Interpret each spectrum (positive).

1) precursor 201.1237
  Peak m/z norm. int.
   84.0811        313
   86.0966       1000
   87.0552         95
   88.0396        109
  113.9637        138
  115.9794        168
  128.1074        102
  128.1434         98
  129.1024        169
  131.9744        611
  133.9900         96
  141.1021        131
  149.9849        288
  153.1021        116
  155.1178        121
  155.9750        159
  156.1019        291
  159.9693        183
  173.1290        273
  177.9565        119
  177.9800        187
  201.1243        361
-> Best ion formula, uncertain: C9H17N2O3+. Possibly formed in the source. (p = 0.69). RT 43 s.
Annotated peaks: 84.0811: C5H10N+ | 86.0966: C5H12N+ | 87.0552: C3H7N2O+ | 88.0396: C3H6NO2+ | 128.1074: C7H14NO+ | 129.1024: C6H13N2O+ | 141.1021: C7H13N2O+ | 153.1021: C8H13N2O+ | 155.1178: C8H15N2O+ | 156.1019: C8H14NO2+ | 173.1290: C8H17N2O2+ | 201.1243: precursor

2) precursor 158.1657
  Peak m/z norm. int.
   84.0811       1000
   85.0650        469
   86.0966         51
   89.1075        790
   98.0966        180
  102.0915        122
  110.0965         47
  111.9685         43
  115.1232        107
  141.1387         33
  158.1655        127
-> Ion C8H20N3+, likely [M+H]+ of C8H19N3; structure open. (p = 0.86). RT 49 s.
Annotated peaks: 84.0811: C5H10N+ | 86.0966: C5H12N+ | 89.1075: C4H13N2+ | 98.0966: C6H12N+ | 115.1232: C6H15N2+ | 158.1655: precursor

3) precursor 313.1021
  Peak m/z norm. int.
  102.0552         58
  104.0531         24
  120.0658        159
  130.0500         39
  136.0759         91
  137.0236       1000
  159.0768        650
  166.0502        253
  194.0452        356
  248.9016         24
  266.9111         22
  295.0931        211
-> Tentatively CC(O)C(NC(=O)CNC(=O)c1cccc(O)c1O)C(=O)O or a related isomer (C13H16N2O7, [M+H]+). Class: Carboxylic acids and derivatives. (p = 0.60). RT 83 s.
Ranked candidates for C13H16N2O7 [M+H]+: CC(O)C(NC(=O)CNC(=O)c1cccc(O)c1O)C(=O)O 60% | none of these 40%
Annotated peaks: 102.0552: C4H8NO2+ | 120.0658: C4H10NO3+ | 136.0759: C8H10NO+ | 137.0236: C7H5O3+ | 159.0768: C6H11N2O3+ | 166.0502: C8H8NO3+ | 194.0452: C9H8NO4+ | 295.0931: C13H15N2O6+

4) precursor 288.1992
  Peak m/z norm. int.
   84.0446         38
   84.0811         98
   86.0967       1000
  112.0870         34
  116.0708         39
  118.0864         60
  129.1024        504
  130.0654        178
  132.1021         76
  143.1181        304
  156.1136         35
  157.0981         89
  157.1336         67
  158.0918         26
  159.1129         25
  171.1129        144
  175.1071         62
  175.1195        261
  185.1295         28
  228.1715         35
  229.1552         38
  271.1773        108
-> By mass alone: 132.1021 C6H14NO2+, 118.0864 C5H12NO2+, 86.0967 C5H12N+, 84.0811 C5H10N+. RT 113 s.

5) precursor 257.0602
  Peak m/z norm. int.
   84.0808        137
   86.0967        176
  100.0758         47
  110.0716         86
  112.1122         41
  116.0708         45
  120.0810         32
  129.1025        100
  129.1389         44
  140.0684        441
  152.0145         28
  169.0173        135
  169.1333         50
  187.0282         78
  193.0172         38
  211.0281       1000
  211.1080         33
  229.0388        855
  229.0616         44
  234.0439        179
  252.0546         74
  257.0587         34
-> By mass alone: 84.0808 C5H10N+. RT 157 s.

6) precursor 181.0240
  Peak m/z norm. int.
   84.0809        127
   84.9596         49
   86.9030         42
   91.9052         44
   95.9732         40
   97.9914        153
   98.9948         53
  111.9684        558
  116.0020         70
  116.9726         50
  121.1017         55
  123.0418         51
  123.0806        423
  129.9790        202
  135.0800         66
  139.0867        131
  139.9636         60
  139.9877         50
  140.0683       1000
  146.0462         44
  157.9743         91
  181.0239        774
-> No annotation. RT 157 s.

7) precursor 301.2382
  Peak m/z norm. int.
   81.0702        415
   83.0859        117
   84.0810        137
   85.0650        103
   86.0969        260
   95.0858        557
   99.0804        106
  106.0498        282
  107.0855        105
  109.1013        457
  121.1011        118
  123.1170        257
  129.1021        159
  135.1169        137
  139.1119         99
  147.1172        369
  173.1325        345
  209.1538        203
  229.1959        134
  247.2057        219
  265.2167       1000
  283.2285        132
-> Precursor loses H2O to 283.2285, 2 H2O to 265.2167, 3 H2O to 247.2057. By mass alone: 139.1119 C9H15O+, 123.1170 C9H15+, 109.1013 C8H13+, 99.0804 C6H11O+, 95.0858 C7H11+, 86.0969 C5H12N+, 85.0650 C5H9O+, 84.0810 C5H10N+, 83.0859 C6H11+, 81.0702 C6H9+. RT 201 s.

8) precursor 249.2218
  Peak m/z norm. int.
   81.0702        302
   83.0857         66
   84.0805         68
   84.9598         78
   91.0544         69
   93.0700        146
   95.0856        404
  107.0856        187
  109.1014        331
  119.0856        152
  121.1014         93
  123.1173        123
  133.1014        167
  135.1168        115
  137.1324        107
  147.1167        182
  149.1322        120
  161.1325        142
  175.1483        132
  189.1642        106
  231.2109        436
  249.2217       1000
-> Precursor loses H2O to 231.2109. By mass alone: 161.1325 C12H17+, 149.1322 C11H17+, 147.1167 C11H15+, 137.1324 C10H17+, 135.1168 C10H15+, 133.1014 C10H13+, 123.1173 C9H15+, 121.1014 C9H13+, 119.0856 C9H11+, 109.1014 C8H13+, 107.0856 C8H11+, 95.0856 C7H11+, 93.0700 C7H9+, 91.0544 C7H7+, 83.0857 C6H11+, 81.0702 C6H9+. RT 276 s.

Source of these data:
Sample origin: Bacillus subtilis
Acquired on: Q Exactive
Study: Bacillus-Fungus interaction IV
MassIVE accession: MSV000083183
